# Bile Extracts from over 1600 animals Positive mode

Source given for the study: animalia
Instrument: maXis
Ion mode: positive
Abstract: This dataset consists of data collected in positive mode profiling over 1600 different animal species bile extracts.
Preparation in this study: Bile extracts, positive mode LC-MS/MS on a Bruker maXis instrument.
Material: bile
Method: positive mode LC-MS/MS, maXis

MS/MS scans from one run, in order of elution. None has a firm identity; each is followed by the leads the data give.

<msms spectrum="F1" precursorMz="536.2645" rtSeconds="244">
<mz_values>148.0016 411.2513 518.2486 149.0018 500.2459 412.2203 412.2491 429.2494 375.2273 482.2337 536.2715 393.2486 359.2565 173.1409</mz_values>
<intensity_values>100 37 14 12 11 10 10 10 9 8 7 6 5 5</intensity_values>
<ann>"" "" "" "C6H6NaOS+" "" "" "" "" "" "" "" "" "" ""</ann>
</msms>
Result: Tentatively CC(CCC(=O)NCCS(=O)(=O)O)C1CCC2C3C(O)CC4CC(O)CCC4(C)C3CC(=O)C12C or a related isomer (C26H43NO7S, [M+Na]+). Class: Steroids and steroid derivatives. (p = 0.60)

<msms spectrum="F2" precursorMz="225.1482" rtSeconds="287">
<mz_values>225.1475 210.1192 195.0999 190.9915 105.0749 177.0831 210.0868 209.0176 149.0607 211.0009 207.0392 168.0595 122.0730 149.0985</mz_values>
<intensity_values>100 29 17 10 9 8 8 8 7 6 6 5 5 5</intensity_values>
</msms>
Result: Composition C13H21O3+; not identified further. A better scan would help confirm this.

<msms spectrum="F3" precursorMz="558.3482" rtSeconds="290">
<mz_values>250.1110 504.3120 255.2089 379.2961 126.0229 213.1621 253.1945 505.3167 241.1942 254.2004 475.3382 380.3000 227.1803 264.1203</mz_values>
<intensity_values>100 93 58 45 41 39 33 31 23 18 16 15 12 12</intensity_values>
<ann>"C10H20NO4S+" "C29H46NO4S+ (3 H2O lost)" "C19H27+" "C27H39O+ (C2H13NO6S lost)" "C2H8NO3S+" "C16H21+" "C19H25+" "" "C18H25+" "" "C29H47O5+ (H5NO2S lost)" "" "" ""</ann>
</msms>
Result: Tentatively CC(CCCC(C)C1CCC2C3C(O)CC4CC(O)CCC4(C)C3CC(O)C12C)C(=O)NCCS(=O)(=O)O or a related isomer (C29H51NO7S, [M+H]+). Class: Steroids and steroid derivatives. (p = 0.52).
Possible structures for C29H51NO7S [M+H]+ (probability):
  0.27 CC(CCCC(C)C1CCC2C3C(O)CC4CC(O)CCC4(C)C3CC(O)C12C)C(=O)NCCS(=O)(=O)O
  0.06 CC(CCCC(C)C1C(O)CC2C3C(O)CC4CC(O)CCC4(C)C3CCC21C)C(=O)NCCS(=O)(=O)O (in silico)
  0.05 CC(CCCC(C)C1CCC2C3C(O)CC4CC(O)CC(O)C4(C)C3CCC12C)C(=O)NCCS(=O)(=O)O
  0.62 other

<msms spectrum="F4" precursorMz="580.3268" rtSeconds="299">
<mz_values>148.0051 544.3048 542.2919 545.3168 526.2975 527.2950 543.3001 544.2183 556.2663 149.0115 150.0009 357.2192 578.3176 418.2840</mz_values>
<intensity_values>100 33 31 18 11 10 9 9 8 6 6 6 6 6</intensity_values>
<ann>"" "" "" "" "" "" "" "" "" "" "" "C21H34NaOS+" "" ""</ann>
</msms>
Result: Tentatively CC(CCCC(C)C1CCC2C3C(O)CC4CC(O)CCC4(C)C3CC(O)C12C)C(=O)NCCS(=O)(=O)O or a related isomer (C29H51NO7S, [M+Na]+). Class: Steroids and steroid derivatives. (p = 0.50).
Possible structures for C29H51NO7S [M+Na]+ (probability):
  0.10 CC(CCCC(C)C1CCC2C3C(O)CC4CC(O)CCC4(C)C3CC(O)C12C)C(=O)NCCS(=O)(=O)O
  0.05 CC(CCCC(C)C1CCC2C3C(O)CC4CC(O)CC(O)C4(C)C3CCC12C)C(=O)NCCS(=O)(=O)O
  0.85 other

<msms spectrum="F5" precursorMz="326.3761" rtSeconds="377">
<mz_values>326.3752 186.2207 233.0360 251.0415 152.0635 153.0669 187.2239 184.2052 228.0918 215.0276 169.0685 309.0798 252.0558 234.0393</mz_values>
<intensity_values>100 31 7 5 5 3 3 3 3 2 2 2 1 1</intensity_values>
<ann>"C22H48N+ precursor" "C12H28N+ (C10H20 lost)" "" "" "" "" "" "C12H26N+ (C10H22 lost)" "" "" "" "" "" ""</ann>
</msms>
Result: Tentatively Didecyl-dimethylammonium, CCCCCCCCCC[N+](C)(C)CCCCCCCCCC or a related isomer (C22H48N, [M]+). (p = 0.58).
Possible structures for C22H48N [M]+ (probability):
  0.58 Didecyl-dimethylammonium, CCCCCCCCCC[N+](C)(C)CCCCCCCCCC
  0.42 other

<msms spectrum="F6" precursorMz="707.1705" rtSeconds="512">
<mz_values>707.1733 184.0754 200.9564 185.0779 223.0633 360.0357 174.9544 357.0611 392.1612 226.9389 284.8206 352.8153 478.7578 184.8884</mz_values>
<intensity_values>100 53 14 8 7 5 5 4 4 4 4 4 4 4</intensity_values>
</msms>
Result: Likely siloxane background ion. A better scan would help confirm this. (p = 0.93)

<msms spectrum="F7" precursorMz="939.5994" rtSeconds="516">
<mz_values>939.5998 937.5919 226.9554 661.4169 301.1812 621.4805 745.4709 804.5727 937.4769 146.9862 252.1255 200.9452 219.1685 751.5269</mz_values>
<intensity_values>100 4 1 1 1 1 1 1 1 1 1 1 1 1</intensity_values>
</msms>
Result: Ion formula probably C49H89NaO13P+. A better scan would help confirm this.

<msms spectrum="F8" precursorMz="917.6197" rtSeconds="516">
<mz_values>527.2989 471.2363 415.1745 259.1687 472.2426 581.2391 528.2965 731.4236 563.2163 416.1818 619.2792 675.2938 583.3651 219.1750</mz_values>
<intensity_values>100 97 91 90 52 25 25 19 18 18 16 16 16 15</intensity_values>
<ann>"C31H43O7+" "C27H35O7+" "C23H27O7+" "C17H23O2+" "" "C32H37O10+" "" "" "" "" "" "" "C35H51O7+" "C15H23O+"</ann>
</msms>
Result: Tentatively CC(C)(C)c1cc(CCC(=O)OCC(CO)(COC(=O)CCc2cc(C(C)(C)C)c(O)c(C(C)(C)C)c2)COC(=O)CCc2cc(C(C)(C)C)c(O)c(C(C)(C)C)c2)cc(C(C)(C)C)c1O (C56H84O10, [M+H]+). (p = 0.70).
Possible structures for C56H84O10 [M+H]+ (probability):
  0.70 CC(C)(C)c1cc(CCC(=O)OCC(CO)(COC(=O)CCc2cc(C(C)(C)C)c(O)c(C(C)(C)C)c2)COC(=O)CCc2cc(C(C)(C)C)c(O)c(C(C)(C)C)c2)cc(C(C)(C)C)c1O
  0.30 other

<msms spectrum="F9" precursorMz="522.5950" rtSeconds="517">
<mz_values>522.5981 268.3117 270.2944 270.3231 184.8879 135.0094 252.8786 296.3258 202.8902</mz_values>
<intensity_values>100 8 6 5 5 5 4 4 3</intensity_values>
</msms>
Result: Ion formula probably C36H76N+. A better scan would help confirm this.

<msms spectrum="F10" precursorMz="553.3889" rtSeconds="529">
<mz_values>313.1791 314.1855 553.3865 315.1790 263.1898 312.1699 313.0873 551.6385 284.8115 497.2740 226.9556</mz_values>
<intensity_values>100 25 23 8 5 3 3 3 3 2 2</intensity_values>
<ann>"C15H30NaO3S+" "" "C30H58NaO5S+ precursor" "" "" "" "" "" "" "" ""</ann>
</msms>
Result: Ion formula probably C30H58NaO5S+. (p = 0.71).
Possible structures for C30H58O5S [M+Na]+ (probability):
  0.37 Didodecyl 3,3'-sulphinylbispropionate, CCCCCCCCCCCCOC(=O)CC[S+]([O-])CCC(=O)OCCCCCCCCCCCC
  0.63 other

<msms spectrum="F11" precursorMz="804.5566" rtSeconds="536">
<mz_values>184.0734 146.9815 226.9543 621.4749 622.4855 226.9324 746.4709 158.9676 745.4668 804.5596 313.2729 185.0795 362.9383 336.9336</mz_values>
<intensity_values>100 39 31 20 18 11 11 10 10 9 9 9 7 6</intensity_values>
<ann>"C5H15NO4P+" "" "" "" "" "" "C42H69NO8P+ (C4H10 lost)" "CH4O7P+" "" "C46H79NO8P+ precursor" "C19H37O3+" "" "" ""</ann>
</msms>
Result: C46H79NO8P+; most likely C46H78NO8P as [M+H]+. No structure assigned. (p = 0.79)

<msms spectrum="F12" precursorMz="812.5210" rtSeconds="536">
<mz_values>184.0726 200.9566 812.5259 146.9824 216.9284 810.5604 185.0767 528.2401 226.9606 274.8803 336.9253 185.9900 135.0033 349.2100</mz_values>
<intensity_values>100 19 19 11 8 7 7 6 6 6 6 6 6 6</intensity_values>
<ann>"C5H15NO4P+" "" "C47H75NO8P+ precursor" "C4H4O4P+" "" "" "" "" "" "" "" "" "" ""</ann>
</msms>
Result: Ion formula probably C47H75NO8P+. A better scan would help confirm this. (p = 0.78)

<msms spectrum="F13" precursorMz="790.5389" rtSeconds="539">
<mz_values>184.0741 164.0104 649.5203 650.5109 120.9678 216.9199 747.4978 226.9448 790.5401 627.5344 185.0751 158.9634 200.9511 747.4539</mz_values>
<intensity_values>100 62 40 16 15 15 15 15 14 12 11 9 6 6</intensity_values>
<ann>"" "C4H7NO4P+" "C43H69O4+ (C2H8NO4P lost)" "" "C2H2O4P+" "" "C43H72O8P+ (C2H5N lost)" "" "C45H77NO8P+ precursor" "C41H71O4+ (C4H6NO4P lost)" "" "" "" ""</ann>
</msms>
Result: Ion formula probably C45H77NO8P+. Class: Glycerophospholipids. (p = 0.71)

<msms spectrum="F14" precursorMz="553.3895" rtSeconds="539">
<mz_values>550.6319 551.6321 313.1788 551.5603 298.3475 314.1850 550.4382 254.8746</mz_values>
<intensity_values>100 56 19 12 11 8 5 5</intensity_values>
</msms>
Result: Ion formula probably C30H58NaO5S+. A better scan would help confirm this. Much of the strong signal is not assigned to this ion.

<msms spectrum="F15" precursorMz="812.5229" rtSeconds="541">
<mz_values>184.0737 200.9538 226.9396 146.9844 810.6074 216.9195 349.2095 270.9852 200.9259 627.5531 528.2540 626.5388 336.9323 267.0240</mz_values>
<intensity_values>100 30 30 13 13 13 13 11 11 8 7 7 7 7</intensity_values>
<ann>"" "" "" "C4H4O4P+" "" "" "" "" "" "C45H71O+ (C2H4NO7P lost)" "" "" "" "C8H12O8P+"</ann>
</msms>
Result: Ion formula probably C47H75NO8P+. A better scan would help confirm this. (p = 0.78)

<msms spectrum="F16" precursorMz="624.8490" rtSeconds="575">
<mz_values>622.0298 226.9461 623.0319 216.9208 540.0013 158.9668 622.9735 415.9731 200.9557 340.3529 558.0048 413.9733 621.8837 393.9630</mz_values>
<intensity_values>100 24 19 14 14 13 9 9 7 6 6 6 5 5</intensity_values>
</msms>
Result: Likely inorganic or metal-containing ion. A better scan would help confirm this. (p = 0.74)

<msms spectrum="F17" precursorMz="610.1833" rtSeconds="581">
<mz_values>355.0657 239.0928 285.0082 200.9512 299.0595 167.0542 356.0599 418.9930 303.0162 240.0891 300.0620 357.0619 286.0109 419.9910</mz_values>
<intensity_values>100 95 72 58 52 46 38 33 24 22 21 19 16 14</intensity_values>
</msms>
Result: Likely siloxane background ion. (p = 0.95)

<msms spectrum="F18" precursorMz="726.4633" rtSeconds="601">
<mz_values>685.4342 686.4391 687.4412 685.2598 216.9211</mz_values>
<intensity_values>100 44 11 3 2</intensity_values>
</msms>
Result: Composition C32H74NO12P2+; not identified further. Another ion of the same compound would help confirm this.

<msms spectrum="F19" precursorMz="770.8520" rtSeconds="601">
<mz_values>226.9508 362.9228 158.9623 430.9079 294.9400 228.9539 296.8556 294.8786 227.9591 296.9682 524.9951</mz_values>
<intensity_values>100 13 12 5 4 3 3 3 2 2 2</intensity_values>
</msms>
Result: Likely salt cluster ion: C11H7O18F6Na10+. A better scan would help confirm this. (p = 0.88)

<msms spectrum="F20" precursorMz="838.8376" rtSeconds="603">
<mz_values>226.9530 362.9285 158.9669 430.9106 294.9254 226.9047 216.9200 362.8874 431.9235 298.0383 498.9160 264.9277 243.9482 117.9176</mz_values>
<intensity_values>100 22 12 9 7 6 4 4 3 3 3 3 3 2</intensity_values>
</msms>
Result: Likely salt cluster ion: C12H8O20F6Na11+. (p = 0.89)

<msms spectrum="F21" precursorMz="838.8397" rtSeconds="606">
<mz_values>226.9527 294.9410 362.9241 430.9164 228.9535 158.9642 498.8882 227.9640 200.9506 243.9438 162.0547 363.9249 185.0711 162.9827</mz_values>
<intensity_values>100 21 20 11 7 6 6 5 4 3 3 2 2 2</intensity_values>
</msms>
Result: Likely salt cluster ion: C12H8O20F6Na11+. (p = 0.89)

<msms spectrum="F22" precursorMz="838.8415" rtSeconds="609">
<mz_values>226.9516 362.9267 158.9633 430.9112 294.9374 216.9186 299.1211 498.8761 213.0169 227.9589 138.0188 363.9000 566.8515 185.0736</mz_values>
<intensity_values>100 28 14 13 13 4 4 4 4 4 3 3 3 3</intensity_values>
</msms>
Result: Likely salt cluster ion: C12H8O20F6Na11+. (p = 0.89)

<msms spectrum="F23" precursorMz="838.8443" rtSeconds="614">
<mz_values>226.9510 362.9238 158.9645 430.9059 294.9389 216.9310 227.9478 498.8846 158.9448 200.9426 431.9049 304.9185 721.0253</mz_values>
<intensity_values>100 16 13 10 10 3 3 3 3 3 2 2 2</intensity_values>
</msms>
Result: Likely salt cluster ion: C12H8O20F6Na11+. (p = 0.89)

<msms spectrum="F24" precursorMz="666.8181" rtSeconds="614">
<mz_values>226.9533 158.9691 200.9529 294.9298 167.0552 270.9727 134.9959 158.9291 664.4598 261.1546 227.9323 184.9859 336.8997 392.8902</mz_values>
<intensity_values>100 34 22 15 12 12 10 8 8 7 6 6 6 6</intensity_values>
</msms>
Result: Likely inorganic or metal-containing ion. A better scan would help confirm this. (p = 0.78)

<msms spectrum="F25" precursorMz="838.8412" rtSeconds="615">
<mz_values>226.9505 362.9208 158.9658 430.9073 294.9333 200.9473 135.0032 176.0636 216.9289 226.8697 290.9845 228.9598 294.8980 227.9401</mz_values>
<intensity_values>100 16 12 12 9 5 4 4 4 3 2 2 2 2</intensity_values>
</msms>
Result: Likely salt cluster ion: C12H8O20F6Na11+. (p = 0.89)

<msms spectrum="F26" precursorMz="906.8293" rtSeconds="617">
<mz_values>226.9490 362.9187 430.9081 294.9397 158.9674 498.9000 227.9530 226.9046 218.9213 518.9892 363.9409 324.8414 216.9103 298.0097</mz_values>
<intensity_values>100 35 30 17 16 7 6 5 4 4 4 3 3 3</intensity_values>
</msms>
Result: Likely salt cluster ion: C13H13O26Na14+. A better scan would help confirm this. (p = 0.88)

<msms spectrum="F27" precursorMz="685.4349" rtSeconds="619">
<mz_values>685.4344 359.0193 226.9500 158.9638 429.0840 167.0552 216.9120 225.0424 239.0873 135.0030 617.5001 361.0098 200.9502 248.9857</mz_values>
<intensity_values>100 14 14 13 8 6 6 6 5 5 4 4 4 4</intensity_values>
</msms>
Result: Likely siloxane background ion. A better scan would help confirm this. (p = 0.93)

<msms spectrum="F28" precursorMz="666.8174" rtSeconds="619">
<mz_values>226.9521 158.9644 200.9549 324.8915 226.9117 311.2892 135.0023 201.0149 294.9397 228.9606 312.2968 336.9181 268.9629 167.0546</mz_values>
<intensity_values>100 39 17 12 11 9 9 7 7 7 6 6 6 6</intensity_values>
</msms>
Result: Likely inorganic or metal-containing ion. (p = 0.80)

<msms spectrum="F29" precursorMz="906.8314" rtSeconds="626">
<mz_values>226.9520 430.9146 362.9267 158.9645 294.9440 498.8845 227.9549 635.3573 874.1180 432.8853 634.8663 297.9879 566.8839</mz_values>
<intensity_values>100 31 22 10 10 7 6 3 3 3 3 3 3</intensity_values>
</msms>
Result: Likely salt cluster ion: C13H13O26Na14+. A better scan would help confirm this. (p = 0.88)
